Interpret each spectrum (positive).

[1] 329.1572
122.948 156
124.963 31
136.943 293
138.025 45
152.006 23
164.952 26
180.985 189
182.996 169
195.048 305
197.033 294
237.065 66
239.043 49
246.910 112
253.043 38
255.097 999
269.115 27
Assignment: Tentative composition C14H26NaO7+. This scan alone may not settle the call. Retention 3.3 min.

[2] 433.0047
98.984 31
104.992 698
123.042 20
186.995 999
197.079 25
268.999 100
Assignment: Probably not a sample metabolite as such: salt cluster ion, C10H15O10Na6+. Retention 3.3 min.

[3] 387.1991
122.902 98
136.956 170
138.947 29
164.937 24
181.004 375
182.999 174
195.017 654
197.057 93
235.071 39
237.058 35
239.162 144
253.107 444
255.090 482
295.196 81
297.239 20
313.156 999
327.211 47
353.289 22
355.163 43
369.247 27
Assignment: Tentative composition C17H32NaO8+. This scan alone may not settle the call. Some main peaks are unassigned, so the spectrum may be mixed. Retention 3.3 min.

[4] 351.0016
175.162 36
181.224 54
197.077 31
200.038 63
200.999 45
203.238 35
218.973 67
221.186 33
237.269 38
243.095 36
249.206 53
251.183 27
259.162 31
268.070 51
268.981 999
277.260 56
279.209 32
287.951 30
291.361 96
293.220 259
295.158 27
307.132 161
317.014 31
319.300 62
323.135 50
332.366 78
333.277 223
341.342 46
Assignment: Probably not a sample metabolite as such: salt cluster ion, C8H12O8Na5+. This scan alone may not settle the call. Retention 3.4 min.

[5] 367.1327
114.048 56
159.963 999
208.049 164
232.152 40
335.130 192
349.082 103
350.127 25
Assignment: Composition C17H23N2O5S+; not identified further. This scan alone may not settle the call. Some main peaks are unassigned, so the spectrum may be mixed. Retention 3.6 min.

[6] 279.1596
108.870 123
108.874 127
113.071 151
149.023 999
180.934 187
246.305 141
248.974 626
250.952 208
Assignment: Tentative composition C16H23O4+. Retention 3.6 min.

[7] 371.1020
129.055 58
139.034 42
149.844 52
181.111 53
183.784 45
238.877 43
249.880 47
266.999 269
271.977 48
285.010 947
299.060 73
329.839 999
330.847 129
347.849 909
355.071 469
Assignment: Likely siloxane background ion. Retention 3.7 min.

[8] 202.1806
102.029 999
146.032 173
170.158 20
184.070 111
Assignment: Tentative composition C11H24NO2+. This scan alone may not settle the call. Some main peaks are unassigned, so the spectrum may be mixed. Retention 3.7 min.

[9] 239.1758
123.117 102 C9H15+ (C4H8N2O2 lost)
133.086 27
140.143 24 C9H18N+ (C4H5NO2 lost)
166.086 91 C9H12NO2+ (C4H11N lost)
166.123 14 C10H16NO+ (C3H7NO lost)
222.149 17 C13H20NO2+ (NH3 lost)
222.186 12
239.176 999 C13H23N2O2+ (precursor)
Assignment: Tentative composition C13H23N2O2+. Retention 3.8 min.
Possible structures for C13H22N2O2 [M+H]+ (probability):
0.18 1-(2,2,6,6-tetramethylpiperidin-4-yl)pyrrolidine-2,5-dione, CC1(C)CC(N2C(=O)CCC2=O)CC(C)(C)N1
0.04 1-(2,2,6,6-tetramethylpiperidin-4-yl)pyrrolidine-2,4-dione, CC1(C)CC(N2CC(=O)CC2=O)CC(C)(C)N1
0.78 none of these

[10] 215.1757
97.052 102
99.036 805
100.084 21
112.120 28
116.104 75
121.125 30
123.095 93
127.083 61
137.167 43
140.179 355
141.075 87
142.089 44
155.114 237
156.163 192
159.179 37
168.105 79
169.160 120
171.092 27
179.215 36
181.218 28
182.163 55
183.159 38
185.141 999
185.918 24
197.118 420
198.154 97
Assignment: Tentative composition C11H23N2O2+. This scan alone may not settle the call. Some main peaks are unassigned, so the spectrum may be mixed. Retention 3.9 min.

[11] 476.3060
100.112 616
133.086 999 C6H13O3+
148.048 46
177.112 333 C8H17O4+
210.051 93
258.221 52 C18H28N+
258.992 44
263.072 44
293.231 48
315.858 41
356.194 131
459.275 69
Assignment: Tentative composition C20H46NO11+. Retention 3.9 min.

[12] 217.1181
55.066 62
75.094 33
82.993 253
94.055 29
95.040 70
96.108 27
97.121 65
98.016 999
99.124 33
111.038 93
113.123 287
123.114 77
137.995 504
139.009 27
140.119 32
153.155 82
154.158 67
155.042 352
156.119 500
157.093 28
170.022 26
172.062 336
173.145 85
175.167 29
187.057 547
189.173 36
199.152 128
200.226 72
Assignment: Tentative composition C9H17N2O4+. Some main peaks are unassigned, so the spectrum may be mixed. Retention 4.1 min.

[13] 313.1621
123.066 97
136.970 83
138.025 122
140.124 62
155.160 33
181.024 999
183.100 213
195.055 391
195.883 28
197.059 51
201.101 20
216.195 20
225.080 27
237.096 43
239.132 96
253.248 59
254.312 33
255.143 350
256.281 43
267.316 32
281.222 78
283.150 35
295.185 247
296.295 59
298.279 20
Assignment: Tentative composition C14H26NaO6+. This scan alone may not settle the call. Some main peaks are unassigned, so the spectrum may be mixed. Retention 4.1 min.

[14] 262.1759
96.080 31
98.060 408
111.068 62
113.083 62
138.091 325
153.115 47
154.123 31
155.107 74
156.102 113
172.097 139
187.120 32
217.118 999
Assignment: Mass differences fit C2H7N to 217.118. Ranked ion formulas (unconfirmed): C11H24N3O4+ (93% of fragment height). If C11H24N3O4+: peaks explained: 217.118 C9H17N2O4+, 172.097 C8H14NO3+, 156.102 C8H14NO2+, 155.107 C9H15O2+, 138.091 C8H12NO+, 98.060 C5H8NO+. Retention 4.2 min.

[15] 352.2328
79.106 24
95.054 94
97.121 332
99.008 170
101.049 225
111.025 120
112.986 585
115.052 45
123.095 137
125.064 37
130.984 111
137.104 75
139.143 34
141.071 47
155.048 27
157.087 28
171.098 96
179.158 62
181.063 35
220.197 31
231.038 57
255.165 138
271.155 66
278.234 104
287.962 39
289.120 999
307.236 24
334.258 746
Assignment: Composition C16H34NO7+; not identified further. This scan alone may not settle the call. Some main peaks are unassigned, so the spectrum may be mixed. Retention 4.3 min.

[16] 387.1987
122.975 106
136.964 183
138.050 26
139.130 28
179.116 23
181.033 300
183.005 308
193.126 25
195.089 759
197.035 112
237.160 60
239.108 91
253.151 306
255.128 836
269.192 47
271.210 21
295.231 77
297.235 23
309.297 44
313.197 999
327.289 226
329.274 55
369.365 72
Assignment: Tentative composition C17H32NaO8+. This scan alone may not settle the call. Some main peaks are unassigned, so the spectrum may be mixed. Retention 4.4 min.

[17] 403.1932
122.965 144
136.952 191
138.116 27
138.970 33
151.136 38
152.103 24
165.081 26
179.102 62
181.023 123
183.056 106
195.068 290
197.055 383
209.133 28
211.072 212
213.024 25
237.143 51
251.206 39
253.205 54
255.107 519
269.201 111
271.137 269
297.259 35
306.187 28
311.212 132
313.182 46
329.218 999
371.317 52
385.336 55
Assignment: Tentative composition C17H32NaO9+. This scan alone may not settle the call. Some main peaks are unassigned, so the spectrum may be mixed. Retention 4.5 min.

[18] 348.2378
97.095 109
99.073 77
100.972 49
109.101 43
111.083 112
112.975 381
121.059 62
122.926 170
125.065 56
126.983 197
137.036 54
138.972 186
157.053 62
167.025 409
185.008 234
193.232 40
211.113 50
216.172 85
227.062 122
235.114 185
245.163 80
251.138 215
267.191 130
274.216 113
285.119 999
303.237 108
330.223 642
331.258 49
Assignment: Tentative composition C17H34NO6+. This scan alone may not settle the call. Some main peaks are unassigned, so the spectrum may be mixed. Retention 4.5 min.

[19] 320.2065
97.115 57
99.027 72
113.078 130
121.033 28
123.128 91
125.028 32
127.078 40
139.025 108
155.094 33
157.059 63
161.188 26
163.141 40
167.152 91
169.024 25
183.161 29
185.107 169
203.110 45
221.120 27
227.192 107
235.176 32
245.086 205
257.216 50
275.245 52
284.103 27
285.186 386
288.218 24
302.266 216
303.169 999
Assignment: Tentative composition C15H30NO6+. This scan alone may not settle the call. Some main peaks are unassigned, so the spectrum may be mixed. Retention 4.6 min.

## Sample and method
Species: Homo sapiens
Instrument: LTQ Orbitrap Velos
Study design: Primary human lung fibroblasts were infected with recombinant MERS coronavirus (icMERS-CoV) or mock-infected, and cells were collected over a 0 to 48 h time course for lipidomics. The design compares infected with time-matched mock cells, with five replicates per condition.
Run details: method: lipidomics LC-MS/MS, positive mode, HSS T3, LTQ Orbitrap Velos; time: 0 h; treatment: mock infection (no virus); material: primary lung fibroblasts
Study: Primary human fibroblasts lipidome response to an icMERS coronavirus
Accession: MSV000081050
